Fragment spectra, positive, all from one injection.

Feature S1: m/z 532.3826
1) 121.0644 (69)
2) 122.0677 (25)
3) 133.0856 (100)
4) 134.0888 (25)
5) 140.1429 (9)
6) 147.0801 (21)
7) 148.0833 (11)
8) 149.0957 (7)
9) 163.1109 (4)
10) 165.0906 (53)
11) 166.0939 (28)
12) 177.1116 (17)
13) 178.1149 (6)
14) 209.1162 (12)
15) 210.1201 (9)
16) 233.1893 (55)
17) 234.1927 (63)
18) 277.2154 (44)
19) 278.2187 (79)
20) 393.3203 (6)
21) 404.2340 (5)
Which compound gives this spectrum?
[M+NH4]+ of C28H50O8; a weak lead is CC(C)(C)CC(C)(C)c1ccc(OCCOCCOCCOCCOCCOCCOCCO)cc1 or something close to it. Estimated probability 0.52. Observed at 585 s.
Peak formulas, by exact mass: 393.3203 C21H45O6+; 277.2154 C18H29O2+; 233.1893 C16H25O+; 209.1162 C12H17O3+; 165.0906 C10H13O2+; 163.1109 C11H15O+; 149.0957 C10H13O+; 147.0801 C10H11O+; 121.0644 C8H9O+
Structure candidates for C28H50O8 [M+NH4]+, most likely first: CC(C)(C)CC(C)(C)c1ccc(OCCOCCOCCOCCOCCOCCOCCO)cc1 0.41; CCCCCC(C)(C)c1ccc(OCCOCCOCCOCCOCCOCCOCCO)cc1 0.03; something else 0.56

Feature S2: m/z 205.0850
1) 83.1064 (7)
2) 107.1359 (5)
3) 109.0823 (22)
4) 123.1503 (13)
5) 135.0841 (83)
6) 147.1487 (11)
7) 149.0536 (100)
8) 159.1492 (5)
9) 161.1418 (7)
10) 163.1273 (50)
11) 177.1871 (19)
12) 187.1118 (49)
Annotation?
Composition C12H13O3+; not identified further. This scan alone may not settle the call. Some main peaks are unassigned, so the spectrum may be mixed. Observed at 591 s.

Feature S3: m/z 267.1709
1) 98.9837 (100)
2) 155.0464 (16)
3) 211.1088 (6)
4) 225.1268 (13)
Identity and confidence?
[M+H]+ of C12H27O4P, probably Tributyl phosphate, CCCCOP(=O)(OCCCC)OCCCC. Estimated probability 0.89. Observed at 595 s.
Peak formulas, by exact mass: 211.1088 C8H20O4P+ from *OP(=O)(OCCCC)OCCCC; 155.0464 C4H12O4P+; 98.9837 H4O4P+
Structure candidates for C12H27O4P [M+H]+, most likely first: Tributyl phosphate, CCCCOP(=O)(OCCCC)OCCCC 0.89; something else 0.11

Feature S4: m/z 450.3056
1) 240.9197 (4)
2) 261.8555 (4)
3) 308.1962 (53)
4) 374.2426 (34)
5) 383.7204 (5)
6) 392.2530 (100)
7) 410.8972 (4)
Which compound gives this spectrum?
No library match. No confident formula. Observed at 599 s.

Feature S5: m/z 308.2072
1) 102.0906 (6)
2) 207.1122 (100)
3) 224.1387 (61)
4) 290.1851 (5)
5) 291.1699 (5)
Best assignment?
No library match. No confident formula. Small ions: 102.0906 C5H12NO+. Observed at 601 s.

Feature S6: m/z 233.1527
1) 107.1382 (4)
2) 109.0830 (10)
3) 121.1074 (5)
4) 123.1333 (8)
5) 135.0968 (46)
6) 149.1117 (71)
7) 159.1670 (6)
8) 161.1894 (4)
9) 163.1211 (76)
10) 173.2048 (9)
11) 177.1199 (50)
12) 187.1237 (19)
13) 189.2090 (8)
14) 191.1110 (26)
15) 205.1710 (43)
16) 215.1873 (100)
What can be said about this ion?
Composition C15H21O2+; not identified further. This scan alone may not settle the call. Some main peaks are unassigned, so the spectrum may be mixed. Observed at 602 s.

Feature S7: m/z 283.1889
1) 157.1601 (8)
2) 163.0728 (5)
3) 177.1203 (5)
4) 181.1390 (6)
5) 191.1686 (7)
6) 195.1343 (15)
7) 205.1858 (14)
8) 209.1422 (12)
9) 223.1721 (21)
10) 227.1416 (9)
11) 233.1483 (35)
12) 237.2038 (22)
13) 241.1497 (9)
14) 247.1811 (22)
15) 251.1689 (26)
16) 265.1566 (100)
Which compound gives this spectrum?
Tentative composition C16H27O4+. This scan alone may not settle the call. Some main peaks are unassigned, so the spectrum may be mixed. Observed at 602 s.

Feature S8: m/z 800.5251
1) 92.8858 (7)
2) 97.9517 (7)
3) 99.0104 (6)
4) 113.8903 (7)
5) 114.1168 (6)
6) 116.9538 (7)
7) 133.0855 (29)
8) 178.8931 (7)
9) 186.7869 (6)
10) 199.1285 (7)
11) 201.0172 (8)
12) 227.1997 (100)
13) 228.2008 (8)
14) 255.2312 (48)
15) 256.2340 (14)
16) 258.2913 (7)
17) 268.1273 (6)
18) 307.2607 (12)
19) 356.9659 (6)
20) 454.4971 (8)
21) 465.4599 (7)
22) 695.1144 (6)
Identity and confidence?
C42H70N7O8+; most likely C21H33N3O4 as [2M+NH4]+. No structure assigned. This ion alone may not settle the call. Estimated probability 0.73. Observed at 611 s.
Peak formulas, by exact mass: 454.4971 C30H64NO+; 307.2607 C18H33N3O+•; 255.2312 C16H31O2+; 227.1997 C14H27O2+

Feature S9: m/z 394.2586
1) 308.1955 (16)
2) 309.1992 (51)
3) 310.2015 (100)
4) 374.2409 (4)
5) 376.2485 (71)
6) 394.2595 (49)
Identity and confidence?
Tentative composition C19H40NO5S+. This scan alone may not settle the call. Observed at 612 s.

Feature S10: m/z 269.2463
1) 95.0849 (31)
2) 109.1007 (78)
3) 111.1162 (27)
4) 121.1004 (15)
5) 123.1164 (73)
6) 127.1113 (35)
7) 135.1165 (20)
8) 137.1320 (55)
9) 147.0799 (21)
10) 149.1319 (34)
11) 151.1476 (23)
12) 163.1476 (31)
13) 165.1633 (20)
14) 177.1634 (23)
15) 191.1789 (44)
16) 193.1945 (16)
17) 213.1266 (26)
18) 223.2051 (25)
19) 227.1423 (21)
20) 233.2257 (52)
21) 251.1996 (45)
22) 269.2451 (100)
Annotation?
C17H33O2+; most likely C17H32O2 as [M+H]+. No structure assigned. Estimated probability 0.84. Observed at 614 s.
Peak formulas, by exact mass: 269.2451 precursor; 233.2257 C17H29+ (loss of 2 H2O); 223.2051 C15H27O+ (loss of C2H6O); 193.1945 C14H25+ (loss of C3H8O2); 191.1789 C14H23+ (loss of C3H10O2); 165.1633 C12H21+; 151.1476 C11H19+; 137.1320 C10H17+; 135.1165 C10H15+; 127.1113 C8H15O+; 123.1164 C9H15+; 121.1004 C9H13+; 111.1162 C8H15+; 109.1007 C8H13+; 95.0849 C7H11+

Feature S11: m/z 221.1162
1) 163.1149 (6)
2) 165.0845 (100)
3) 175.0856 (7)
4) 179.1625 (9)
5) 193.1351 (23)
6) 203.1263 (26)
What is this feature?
Composition C13H17O3+; not identified further. This scan alone may not settle the call. Some main peaks are unassigned, so the spectrum may be mixed. Observed at 624 s.

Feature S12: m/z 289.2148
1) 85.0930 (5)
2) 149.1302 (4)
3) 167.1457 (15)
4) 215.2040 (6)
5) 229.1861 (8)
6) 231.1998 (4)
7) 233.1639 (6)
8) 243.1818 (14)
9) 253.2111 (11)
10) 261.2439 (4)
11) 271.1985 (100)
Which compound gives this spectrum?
Composition C19H29O2+; not identified further. This scan alone may not settle the call. Some main peaks are unassigned, so the spectrum may be mixed. Observed at 626 s.

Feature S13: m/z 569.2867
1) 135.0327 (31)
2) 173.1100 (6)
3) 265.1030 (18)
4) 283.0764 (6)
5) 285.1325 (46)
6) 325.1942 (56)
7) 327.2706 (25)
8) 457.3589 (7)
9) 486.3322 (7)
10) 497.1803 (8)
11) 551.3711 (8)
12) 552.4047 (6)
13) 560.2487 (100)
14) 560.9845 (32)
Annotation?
Tentative composition C36H41O6+. This scan alone may not settle the call. Some main peaks are unassigned, so the spectrum may be mixed. Observed at 631 s.

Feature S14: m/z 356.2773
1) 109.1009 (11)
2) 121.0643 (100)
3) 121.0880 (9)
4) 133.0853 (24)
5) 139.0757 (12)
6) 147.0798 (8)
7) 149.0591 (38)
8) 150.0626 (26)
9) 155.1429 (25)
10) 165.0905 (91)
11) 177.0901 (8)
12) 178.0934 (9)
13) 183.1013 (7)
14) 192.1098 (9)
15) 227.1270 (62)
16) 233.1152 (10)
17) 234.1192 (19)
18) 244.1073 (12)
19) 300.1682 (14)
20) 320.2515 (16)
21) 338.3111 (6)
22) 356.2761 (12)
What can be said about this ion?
C20H38NO4+; most likely C20H34O4 as [M+NH4]+. No structure assigned. Estimated probability 0.81. Observed at 631 s.
Peak formulas, by exact mass: 356.2761 precursor; 227.1270 C12H19O4+; 183.1013 C10H15O3+; 177.0901 C11H13O2+; 165.0905 C10H13O2+; 155.1429 C10H19O+; 149.0591 C9H9O2+; 147.0798 C10H11O+; 139.0757 C8H11O2+; 121.0643 C8H9O+; 109.1009 C8H13+
Structure candidates for C20H34O4 [M+NH4]+, most likely first: CC(C)(C)CC(C)(C)c1ccc(OCCOCCOCCO)cc1 0.31; 2-[2-(2-octoxyethoxy)ethoxy]ethoxybenzene, CCCCCCCCOCCOCCOCCOc1ccccc1 0.05; something else 0.64

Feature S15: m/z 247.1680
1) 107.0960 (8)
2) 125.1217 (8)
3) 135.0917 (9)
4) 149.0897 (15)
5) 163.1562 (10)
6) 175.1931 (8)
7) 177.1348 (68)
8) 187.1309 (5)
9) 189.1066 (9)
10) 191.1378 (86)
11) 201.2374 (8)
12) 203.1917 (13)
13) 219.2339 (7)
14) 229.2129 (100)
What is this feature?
Tentative composition C16H23O2+. This scan alone may not settle the call. Some main peaks are unassigned, so the spectrum may be mixed. Observed at 637 s.

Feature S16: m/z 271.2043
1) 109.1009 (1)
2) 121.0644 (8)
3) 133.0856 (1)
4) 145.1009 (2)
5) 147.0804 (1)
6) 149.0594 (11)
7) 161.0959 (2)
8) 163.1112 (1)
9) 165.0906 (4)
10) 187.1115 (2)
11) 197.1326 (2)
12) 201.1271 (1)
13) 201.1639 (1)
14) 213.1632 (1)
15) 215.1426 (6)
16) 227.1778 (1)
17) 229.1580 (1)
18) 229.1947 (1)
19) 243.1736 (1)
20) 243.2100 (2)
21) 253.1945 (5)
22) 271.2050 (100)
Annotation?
Composition C19H27O+; not identified further. Estimated probability 1.00. Observed at 642 s.
Peak formulas, by exact mass: 271.2050 precursor; 253.1945 C19H25+ (loss of H2O); 243.2100 C18H27+ (loss of CO); 243.1736 C17H23O+ (loss of C2H4); 229.1947 C17H25+ (loss of C2H2O); 229.1580 C16H21O+ (loss of C3H6); 227.1778 C17H23+ (loss of C2H4O); 215.1426 C15H19O+ (loss of C4H8); 213.1632 C16H21+ (loss of C3H6O); 201.1639 C15H21+ (loss of C4H6O); 201.1271 C14H17O+ (loss of C5H10); 197.1326 C15H17+ (loss of C4H10O); 187.1115 C13H15O+ (loss of C6H12); 163.1112 C11H15O+; 161.0959 C11H13O+; 147.0804 C10H11O+; 145.1009 C11H13+; 121.0644 C8H9O+; 109.1009 C8H13+

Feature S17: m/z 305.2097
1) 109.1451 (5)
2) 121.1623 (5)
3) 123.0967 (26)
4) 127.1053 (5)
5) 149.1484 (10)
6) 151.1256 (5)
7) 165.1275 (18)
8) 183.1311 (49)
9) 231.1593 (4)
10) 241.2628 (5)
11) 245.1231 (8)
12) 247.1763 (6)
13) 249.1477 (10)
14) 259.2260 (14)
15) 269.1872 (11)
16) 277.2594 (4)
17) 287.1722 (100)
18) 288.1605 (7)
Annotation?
Tentative composition C19H29O3+. Some main peaks are unassigned, so the spectrum may be mixed. Observed at 643 s.

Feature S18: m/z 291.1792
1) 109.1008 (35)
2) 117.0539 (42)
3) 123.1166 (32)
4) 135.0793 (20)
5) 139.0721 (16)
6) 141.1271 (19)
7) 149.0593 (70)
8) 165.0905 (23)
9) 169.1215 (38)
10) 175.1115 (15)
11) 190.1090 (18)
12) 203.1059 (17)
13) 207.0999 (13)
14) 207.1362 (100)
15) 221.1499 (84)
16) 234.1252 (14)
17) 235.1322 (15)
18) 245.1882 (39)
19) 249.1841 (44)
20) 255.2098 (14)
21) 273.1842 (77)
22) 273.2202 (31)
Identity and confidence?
Tentative composition C14H27O6+. This spectrum alone may not be enough to confirm it. Observed at 646 s.

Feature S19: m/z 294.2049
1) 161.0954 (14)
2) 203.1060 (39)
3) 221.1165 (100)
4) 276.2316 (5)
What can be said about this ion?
C17H28NO3+; most likely C17H24O3 as [M+NH4]+. No structure assigned. Estimated probability 0.81. Observed at 646 s.
Peak formulas, by exact mass: 221.1165 C13H17O3+ (loss of C4H11N); 161.0954 C11H13O+

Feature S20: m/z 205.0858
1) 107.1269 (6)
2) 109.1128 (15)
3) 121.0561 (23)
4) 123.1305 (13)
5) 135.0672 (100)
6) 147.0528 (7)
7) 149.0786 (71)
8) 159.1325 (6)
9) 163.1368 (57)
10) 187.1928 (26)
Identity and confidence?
Composition C12H13O3+; not identified further. This scan alone may not settle the call. Some main peaks are unassigned, so the spectrum may be mixed. Observed at 652 s.

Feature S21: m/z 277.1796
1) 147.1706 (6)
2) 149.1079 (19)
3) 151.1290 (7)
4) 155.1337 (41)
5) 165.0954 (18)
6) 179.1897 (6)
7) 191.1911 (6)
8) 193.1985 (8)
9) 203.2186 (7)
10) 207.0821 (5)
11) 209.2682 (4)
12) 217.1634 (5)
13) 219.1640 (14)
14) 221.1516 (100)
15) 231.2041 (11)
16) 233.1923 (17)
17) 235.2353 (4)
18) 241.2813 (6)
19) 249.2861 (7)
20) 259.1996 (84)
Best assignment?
Composition C17H25O3+; not identified further. This scan alone may not settle the call. Some main peaks are unassigned, so the spectrum may be mixed. Observed at 653 s.

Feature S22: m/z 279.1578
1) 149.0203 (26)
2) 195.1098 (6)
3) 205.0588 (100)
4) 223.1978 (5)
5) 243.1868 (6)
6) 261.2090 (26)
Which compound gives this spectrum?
Composition C16H23O4+; not identified further. This scan alone may not settle the call. Some main peaks are unassigned, so the spectrum may be mixed. Observed at 659 s.

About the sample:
Organism or sample type: Homo sapiens
Mass spectrometer: LTQ Orbitrap Velos
Preparation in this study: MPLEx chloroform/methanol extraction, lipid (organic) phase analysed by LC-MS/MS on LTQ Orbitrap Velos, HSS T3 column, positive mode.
Sample: method: lipidomics, positive mode, HSS T3 column, LTQ Orbitrap Velos; material: primary human microvascular endothelial cells; extract: MPLEx chloroform phase (lipids); time: 24 h; treatment: icMERS-CoV infection
Dataset: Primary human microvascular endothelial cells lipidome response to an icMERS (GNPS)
